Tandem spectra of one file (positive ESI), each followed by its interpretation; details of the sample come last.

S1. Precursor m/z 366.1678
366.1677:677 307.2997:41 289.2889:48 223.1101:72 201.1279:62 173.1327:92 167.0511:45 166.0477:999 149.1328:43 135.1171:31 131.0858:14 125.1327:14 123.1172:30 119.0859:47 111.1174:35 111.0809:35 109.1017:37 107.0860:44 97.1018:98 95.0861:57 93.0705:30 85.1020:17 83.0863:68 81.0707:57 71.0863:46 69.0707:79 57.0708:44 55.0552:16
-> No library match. Formula: undetermined. Fragments with one fitting formula: 173.1327 C13H17+, 97.1018 C7H13+, 95.0861 C7H11+, 83.0863 C6H11+, 81.0707 C6H9+, 69.0707 C5H9+. Elutes at 3308 s.

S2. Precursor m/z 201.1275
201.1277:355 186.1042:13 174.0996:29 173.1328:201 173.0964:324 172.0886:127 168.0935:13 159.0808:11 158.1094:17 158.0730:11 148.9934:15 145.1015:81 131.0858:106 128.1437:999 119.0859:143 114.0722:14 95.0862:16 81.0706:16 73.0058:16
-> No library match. Formula: undetermined. Fragments with one fitting formula: 173.1328 C13H17+, 145.1015 C11H13+, 131.0858 C10H11+, 128.1437 C8H18N+, 119.0859 C9H11+. Elutes at 3317 s.

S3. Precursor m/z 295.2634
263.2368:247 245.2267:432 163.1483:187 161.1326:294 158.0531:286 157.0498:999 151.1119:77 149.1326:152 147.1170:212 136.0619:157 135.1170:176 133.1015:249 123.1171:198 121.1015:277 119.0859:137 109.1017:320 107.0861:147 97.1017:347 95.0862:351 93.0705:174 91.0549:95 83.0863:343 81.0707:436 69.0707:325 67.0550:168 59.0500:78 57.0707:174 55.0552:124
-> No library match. Formula: undetermined. Fragments with one fitting formula: 163.1483 C12H19+, 123.1171 C9H15+, 121.1015 C9H13+, 109.1017 C8H13+, 107.0861 C8H11+, 97.1017 C7H13+, 95.0862 C7H11+, 93.0705 C7H9+, 91.0549 C7H7+, 83.0863 C6H11+, 81.0707 C6H9+, 69.0707 C5H9+, 67.0550 C5H7+, 59.0500 C3H7O+, 57.0707 C4H9+, 55.0552 C4H7+. Elutes at 3317 s.

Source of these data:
Organism or sample type: Aspergillus aculeatus
Acquired on: Q Exactive
Study: FAC-MS A terreus
